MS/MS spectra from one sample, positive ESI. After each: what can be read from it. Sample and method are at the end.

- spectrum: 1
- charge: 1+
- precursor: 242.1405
139.112 [1000] = C9H15O+
83.049 [746] = C5H7O+
167.107 [282] = C10H15O2+ (loss of C2H5NO2)
69.033 [193] = C4H5O+
140.070 [55] = C7H10NO2+
112.076 [39]
Result: Ion formula probably C12H20NO4+. This scan alone may not settle the call. Estimated probability 0.75. Observed at 256 s.

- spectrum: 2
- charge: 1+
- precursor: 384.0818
384.079 [1000] = C14H18N5O4S2+ precursor
227.048 [413] = C9H11N2O3S+
201.044 [155]
352.053 [111] = C13H14N5O3S2+ (loss of CH4O)
199.054 [89] = C8H11N2O2S+
85.010 [73] = C4H5S+
184.042 [60] = C8H10NO2S+
350.092 [58] = C14H16N5O4S+ (loss of H2S)
167.027 [49] = C7H7N2OS+
195.022 [33] = C8H7N2O2S+
240.032 [24] = C10H10NO4S+
113.029 [22]
156.023 [21] = C5H6N3OS+
324.058 [21] = C12H14N5O2S2+ (loss of C2H4O2)
112.021 [20] = C5H6NS+
152.015 [20] = C7H6NOS+
271.050 [20] = C9H11N4O4S+
167.081 [20] = C8H11N2O2+
85.027 [19]
318.066 [19] = C13H12N5O3S+ (loss of CH6OS)
126.012 [18] = C4H4N3S+
367.054 [14]
Result: C14H18N5O4S2+; most likely C14H17N5O4S2 as [M+H]+. No structure assigned. This scan alone may not settle the call. Estimated probability 0.70. Observed at 264 s.
Ranked candidates for C14H17N5O4S2 [M+H]+: COCC1=CSC2C(NC(=O)C(=NOC)c3csc(N)n3)C(=O)N2C1 (in silico), p=10%; not listed, p=90%

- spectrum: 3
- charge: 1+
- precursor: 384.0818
85.028 [1000] = C4H5O2+
93.070 [203] = C7H9+
125.004 [177] = C4H3N3S+•
85.010 [163]
57.033 [151] = C3H5O+
60.081 [148] = C3H10N+
107.085 [113] = C8H11+
81.070 [102] = C6H9+
91.054 [95] = C7H7+
79.053 [93]
55.054 [90] = C4H7+
67.054 [83] = C5H7+
70.064 [78] = C4H8N+
113.029 [61]
97.011 [54] = C5H5S+
84.081 [52] = C5H10N+
58.064 [49] = C3H8N+
95.086 [48] = C7H11+
43.055 [45] = C3H7+
112.022 [43] = C5H6NS+
149.096 [43] = C10H13O+
147.116 [43] = C11H15+
Result: C14H18N5O4S2+; most likely C14H17N5O4S2 as [M+H]+. No structure assigned. Estimated probability 0.73. Observed at 433 s.
Ranked candidates for C14H17N5O4S2 [M+H]+: COCC1=CSC2C(NC(=O)C(=NOC)c3csc(N)n3)C(=O)N2C1 (in silico), p=16%; not listed, p=84%

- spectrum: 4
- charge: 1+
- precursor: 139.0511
78.034 [1000] = C5H4N+ (loss of CH3NO2)
79.041 [541] = C5H5N+•
52.030 [503]
51.023 [366] = C4H3+ (loss of C2H4N2O2)
77.026 [354] = C5H3N+•
50.015 [124] = C4H2+•
106.029 [91]
94.029 [78] = C5H4NO+ (loss of CH3NO)
76.018 [54]
44.012 [40] = CH2NO+ (loss of C5H5NO)
53.002 [40]
53.026 [24]
93.045 [24]
Result: Tentatively Nicotinamide N-oxide, NC(=O)c1ccc[n+]([O-])c1 (C6H6N2O2, [M+H]+). Class: Pyridines and derivatives. Estimated probability 0.60. Observed at 578 s.
Ranked candidates: Nicotinamide N-oxide, NC(=O)c1ccc[n+]([O-])c1 as [M+H]+, p=60%; 1-aminopyridin-1-ium-4-carboxylic acid, N[n+]1ccc(C(=O)O)cc1 as [M+H]+, p=7%; 1-oxidopyridin-1-ium-4-carboxamide, NC(=O)c1cc[n+]([O-])cc1 as [M+H]+, p=3%; not listed, p=30%

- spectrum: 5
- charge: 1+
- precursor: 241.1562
58.065 [1000] = C3H8N+
84.080 [286] = C5H10N+
70.065 [131] = C4H8N+
55.054 [44] = C4H7+
42.034 [43] = C2H4N+
72.081 [33]
98.096 [29]
241.155 [28] = C12H21N2O3+ precursor
68.049 [26]
125.106 [23]
81.033 [23]
Result: Ion formula C12H21N2O3+; adduct and structure open. Estimated probability 0.99. Observed at 631 s.
Ranked candidates: N,N-dimethyl-prolyl-proline, C[N+]1(C)CCCC1C(=O)N1CCCC1C(=O)O as [M]+, p=30%; CN(C)CC1(C(=O)N2CCCC2C(=O)O)CC1 as [M+H]+ (in silico), p=3%; CN(C)CCC=CC(=O)N1CCCC1C(=O)O as [M+H]+ (in silico), p=3%; not listed, p=64%

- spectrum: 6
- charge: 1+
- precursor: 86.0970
43.054 [1000] = C3H7+ (loss of C2H5N)
41.038 [919] = C3H5+ (loss of C2H7N)
44.049 [905] = C2H6N+ (loss of C3H6)
56.050 [56] = C3H6N+ (loss of C2H6)
44.013 [31]
69.033 [23]
58.065 [21]
Result: C5H12N+; most likely C5H11N as [M+H]+. No structure assigned. Estimated probability 0.88. Observed at 710 s.
Ranked candidates for C5H11N [M+H]+: 1-propylaziridine, CCCN1CC1, p=5%; 3-methylbutan-1-imine, CC(C)CC=N, p=5%; pentan-2-imine, CCCC(C)=N, p=4%; not listed, p=86%

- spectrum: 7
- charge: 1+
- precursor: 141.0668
123.055 [1000] = C6H7N2O+ (loss of H2O)
141.066 [216] = C6H9N2O2+ precursor
81.045 [188] = C4H5N2+ (loss of C2H4O2)
95.060 [102] = C5H7N2+ (loss of CH2O2)
Result: Tentatively imidazole propionate, O=C(O)CCc1c[nH]cn1 (C6H8N2O2, [M+H]+). Class: Azoles. Estimated probability 0.53. Observed at 723 s.
Ranked candidates for C6H8N2O2 [M+H]+: imidazole propionate, O=C(O)CCc1c[nH]cn1, p=53%; 2-(1,2-dihydropyrazin-2-yl)acetic acid, O=C(O)CC1C=NC=CN1, p=5%; not listed, p=42%

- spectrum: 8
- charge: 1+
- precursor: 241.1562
58.065 [1000] = C3H8N+
84.081 [249] = C5H10N+
70.065 [153] = C4H8N+
42.033 [53] = C2H4N+
98.096 [51] = C6H12N+
124.998 [37]
81.033 [36]
43.054 [36]
71.073 [24]
79.056 [24]
53.038 [23]
168.101 [22]
72.081 [22]
80.973 [20]
71.048 [20]
Result: Ion formula C12H21N2O3+; adduct and structure open. Estimated probability 0.99. Observed at 856 s.
Ranked candidates: N,N-dimethyl-prolyl-proline, C[N+]1(C)CCCC1C(=O)N1CCCC1C(=O)O as [M]+, p=30%; CN(C)CC1(C(=O)N2CCCC2C(=O)O)CC1 as [M+H]+ (in silico), p=3%; CN(C)CCC=CC(=O)N1CCCC1C(=O)O as [M+H]+ (in silico), p=3%; not listed, p=64%

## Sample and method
Source: Mus musculus
Acquired on: Agilent 6545 series quadrupole
Sample: time: day 6; mouse group: C; material: feces; strain: C57BL/6
Dataset: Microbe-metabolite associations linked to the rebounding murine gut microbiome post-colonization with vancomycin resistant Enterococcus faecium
